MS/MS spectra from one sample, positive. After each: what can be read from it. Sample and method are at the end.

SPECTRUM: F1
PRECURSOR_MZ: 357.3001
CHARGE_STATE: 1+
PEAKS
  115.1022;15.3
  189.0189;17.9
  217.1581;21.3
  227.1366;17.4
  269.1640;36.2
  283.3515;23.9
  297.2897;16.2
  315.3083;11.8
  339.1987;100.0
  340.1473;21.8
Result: Tentative composition C21H41O4+. This scan alone may not settle the call. It comes off at 37.7 min.

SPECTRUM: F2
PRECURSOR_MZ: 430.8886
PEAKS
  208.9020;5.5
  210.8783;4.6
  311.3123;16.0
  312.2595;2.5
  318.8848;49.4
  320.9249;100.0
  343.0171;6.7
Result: Likely inorganic or metal-containing ion. It comes off at 37.6 min.

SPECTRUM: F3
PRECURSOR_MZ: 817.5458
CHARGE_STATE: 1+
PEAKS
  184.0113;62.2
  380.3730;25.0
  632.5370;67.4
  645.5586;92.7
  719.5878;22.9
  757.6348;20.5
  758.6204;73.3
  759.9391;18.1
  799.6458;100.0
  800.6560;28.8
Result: Tentative composition C48H73N4O7+. This ion alone may not settle the call. It comes off at 38.0 min.

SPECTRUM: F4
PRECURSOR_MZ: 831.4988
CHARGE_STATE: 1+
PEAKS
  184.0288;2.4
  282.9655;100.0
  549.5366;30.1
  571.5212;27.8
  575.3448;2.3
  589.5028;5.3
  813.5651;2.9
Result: The ion is C41H77NaO13P+. This scan alone may not settle the call. It comes off at 38.0 min.

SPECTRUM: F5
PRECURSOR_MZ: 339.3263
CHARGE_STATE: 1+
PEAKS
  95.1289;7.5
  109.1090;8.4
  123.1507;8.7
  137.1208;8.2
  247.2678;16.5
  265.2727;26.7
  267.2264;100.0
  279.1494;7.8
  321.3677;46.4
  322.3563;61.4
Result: The ion is C22H43O2+. This scan alone may not settle the call. Much of the strong signal is not assigned to this ion. It comes off at 37.5 min.

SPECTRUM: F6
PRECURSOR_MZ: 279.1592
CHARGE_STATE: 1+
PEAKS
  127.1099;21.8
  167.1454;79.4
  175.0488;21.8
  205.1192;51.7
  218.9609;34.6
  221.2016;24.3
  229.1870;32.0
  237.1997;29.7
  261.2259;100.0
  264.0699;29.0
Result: The ion is C16H23O4+. This scan alone may not settle the call. It comes off at 37.9 min.

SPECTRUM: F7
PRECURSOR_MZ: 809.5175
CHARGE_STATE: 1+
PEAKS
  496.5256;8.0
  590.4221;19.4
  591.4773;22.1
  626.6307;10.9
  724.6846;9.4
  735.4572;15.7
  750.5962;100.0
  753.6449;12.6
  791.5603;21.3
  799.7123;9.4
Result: The ion is C41H78O13P+. This ion alone may not settle the call. It comes off at 38.0 min.

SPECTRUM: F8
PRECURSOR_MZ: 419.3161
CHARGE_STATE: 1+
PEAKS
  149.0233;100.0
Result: C26H43O4+; most likely C26H42O4 as [M+H]+. No structure assigned. It comes off at 37.9 min.
Peaks: 149.0233 C8H5O3+
Ranked candidates for C26H42O4 [M+H]+: Diisononyl phthalate, CC(C)CCCCCCOC(=O)c1ccccc1C(=O)OCCCCCCC(C)C 27%; Octyl decyl phthalate, CCCCCCCCCCOC(=O)c1ccccc1C(=O)OCCCCCCCC 4%; 2-O-(5-methylhexyl) 1-O-undecyl benzene-1,2-dicarboxylate, CCCCCCCCCCCOC(=O)c1ccccc1C(=O)OCCCCC(C)C 4%; 1-O-dodecyl 2-O-(4-methylpentyl) benzene-1,2-dicarboxylate, CCCCCCCCCCCCOC(=O)c1ccccc1C(=O)OCCCC(C)C 3%; Dinonyl phthalate, CCCCCCCCCOC(=O)c1ccccc1C(=O)OCCCCCCCCC 3%; other 59%

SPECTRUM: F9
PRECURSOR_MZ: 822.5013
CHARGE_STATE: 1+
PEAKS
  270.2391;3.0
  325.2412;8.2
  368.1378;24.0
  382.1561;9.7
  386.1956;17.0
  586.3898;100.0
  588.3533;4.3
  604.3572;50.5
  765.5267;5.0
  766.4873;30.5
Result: C48H69N3NaO7+; most likely C48H69N3O7 as [M+Na]+. No structure assigned. This scan alone may not settle the call. It comes off at 38.1 min.
Peaks: 766.4873 C46H67N2NaO6+•; 586.3898 C38H52NO4+; 386.1956 C22H28NO5+
Ranked candidates for C48H69N3O7 [M+Na]+: CC(C)(C)c1cc(Cn2c(=O)n(Cc3cc(C(C)(C)C)c(O)c(C(C)(C)C)c3)c(=O)n(Cc3cc(C(C)(C)C)c(O)c(C(C)(C)CO)c3)c2=O)cc(C(C)(C)C)c1O (in silico) 5%; CC(C)(C)c1cc(Cn2c(=O)n(Cc3cc(C(C)(C)C)c(O)c(C(C)(C)C)c3)c(=O)n(C(O)c3cc(C(C)(C)C)c(O)c(C(C)(C)C)c3)c2=O)cc(C(C)(C)C)c1O (in silico) 3%; CC(C)(C)c1cc(Cn2c(=O)n(Cc3cc(C(C)(C)C)c(O)c(C(C)(C)C)c3)c(=O)n(Cc3cc(C(C)(C)C)c(O)c(C(C)(C)C)c3O)c2=O)cc(C(C)(C)C)c1O (in silico) 3%; other 89%

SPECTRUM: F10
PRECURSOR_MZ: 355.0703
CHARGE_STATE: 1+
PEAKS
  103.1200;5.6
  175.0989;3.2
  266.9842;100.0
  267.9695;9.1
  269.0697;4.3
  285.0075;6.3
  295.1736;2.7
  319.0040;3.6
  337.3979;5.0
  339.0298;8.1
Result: Likely siloxane background ion. This scan alone may not settle the call. It comes off at 37.3 min.

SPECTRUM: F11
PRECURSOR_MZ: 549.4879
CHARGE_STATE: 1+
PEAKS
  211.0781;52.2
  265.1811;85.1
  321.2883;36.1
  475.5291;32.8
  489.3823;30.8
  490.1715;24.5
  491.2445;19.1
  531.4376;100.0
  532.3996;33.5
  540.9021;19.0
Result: The ion is C35H65O4+. This scan alone may not settle the call. It comes off at 37.5 min.

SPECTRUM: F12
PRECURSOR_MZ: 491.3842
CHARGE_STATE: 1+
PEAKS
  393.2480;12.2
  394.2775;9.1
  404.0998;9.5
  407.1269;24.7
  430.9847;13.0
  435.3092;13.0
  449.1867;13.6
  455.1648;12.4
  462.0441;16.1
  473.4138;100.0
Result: Tentative composition C29H51N2O4+. This scan alone may not settle the call. Much of the strong signal is not assigned to this ion. It comes off at 37.8 min.

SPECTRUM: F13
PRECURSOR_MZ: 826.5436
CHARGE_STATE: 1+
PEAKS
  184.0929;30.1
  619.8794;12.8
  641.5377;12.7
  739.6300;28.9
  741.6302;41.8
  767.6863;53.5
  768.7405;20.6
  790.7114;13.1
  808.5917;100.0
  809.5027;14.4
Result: Tentative composition C41H81NO13P+. This ion alone may not settle the call. It comes off at 37.8 min.

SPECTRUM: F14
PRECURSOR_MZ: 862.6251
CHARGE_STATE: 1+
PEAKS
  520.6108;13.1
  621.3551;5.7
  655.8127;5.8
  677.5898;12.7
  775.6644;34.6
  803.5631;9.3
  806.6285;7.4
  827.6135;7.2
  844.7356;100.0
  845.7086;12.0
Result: Tentative composition C46H88NO13+. This scan alone may not settle the call. Much of the strong signal is not assigned to this ion. It comes off at 37.3 min.

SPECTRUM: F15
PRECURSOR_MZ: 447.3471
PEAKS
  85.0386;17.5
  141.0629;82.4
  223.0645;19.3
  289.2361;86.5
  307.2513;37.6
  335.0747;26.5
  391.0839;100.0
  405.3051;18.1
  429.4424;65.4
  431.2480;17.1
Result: Tentative composition C28H47O4+. It comes off at 37.3 min.

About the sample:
Species: Homo sapiens
MS platform: LTQ Orbitrap Velos
Material: cultured lung cells, lipid extract
Extract: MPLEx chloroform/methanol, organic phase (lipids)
Treatment: mock infection
Time: 36 h
Strain: Calu-3
Method: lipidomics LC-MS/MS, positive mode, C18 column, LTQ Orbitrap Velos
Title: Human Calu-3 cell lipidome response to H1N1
Keywords: omics, lipidomics, H7N9
